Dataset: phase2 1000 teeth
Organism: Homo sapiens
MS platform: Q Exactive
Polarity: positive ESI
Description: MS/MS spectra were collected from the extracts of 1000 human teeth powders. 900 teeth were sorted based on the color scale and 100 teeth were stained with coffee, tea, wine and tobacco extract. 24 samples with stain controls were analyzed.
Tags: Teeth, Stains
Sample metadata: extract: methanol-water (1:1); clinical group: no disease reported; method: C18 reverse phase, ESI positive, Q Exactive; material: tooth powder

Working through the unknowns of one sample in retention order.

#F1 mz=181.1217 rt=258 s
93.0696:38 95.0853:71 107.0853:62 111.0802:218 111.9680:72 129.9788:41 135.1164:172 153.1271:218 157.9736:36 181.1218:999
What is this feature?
Ion C11H17O2+, likely [M+H]+ of C11H16O2; structure open. Confidence 0.89.
Assigned peaks: 93.0696: C7H9+; 95.0853: C7H11+; 107.0853: C8H11+; 111.0802: C7H11O+; 135.1164: C10H15+; 153.1271: C10H17O+; 181.1218: precursor

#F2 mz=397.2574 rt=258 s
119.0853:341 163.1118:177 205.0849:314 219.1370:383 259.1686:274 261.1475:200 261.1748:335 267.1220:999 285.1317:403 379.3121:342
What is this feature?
[M+H]+ of C22H36O6; best candidate, uncertain: CC(C)(C)c1cc(CCC(=O)OCC(CO)(CO)CO)cc(C(C)(C)C)c1O. Confidence 0.50.
Assigned peaks: 119.0853: C9H11+; 163.1118: C11H15O+; 205.0849: C12H13O3+; 219.1370: C14H19O2+; 267.1220: C14H19O5+; 285.1317: C14H21O6+
Ranked candidates for C22H36O6 [M+H]+: CC(C)(C)c1cc(CCC(=O)OCC(CO)(CO)CO)cc(C(C)(C)C)c1O 0.50; CC(C)(C)c1cc(CCC(=O)C(O)C(CO)(CO)CO)cc(C(C)(C)C)c1O 0.03; not listed 0.47

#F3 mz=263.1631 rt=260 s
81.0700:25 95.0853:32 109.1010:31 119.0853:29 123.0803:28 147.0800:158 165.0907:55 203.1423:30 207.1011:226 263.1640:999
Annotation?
Ion C16H23O3+, likely [M+H]+ of C16H22O3; structure open. Confidence 0.78.
Assigned peaks: 81.0700: C6H9+; 95.0853: C7H11+; 109.1010: C8H13+; 119.0853: C9H11+; 123.0803: C8H11O+; 147.0800: C10H11O+; 165.0907: C10H13O2+; 203.1423: C14H19O+; 207.1011: C12H15O3+; 263.1640: precursor
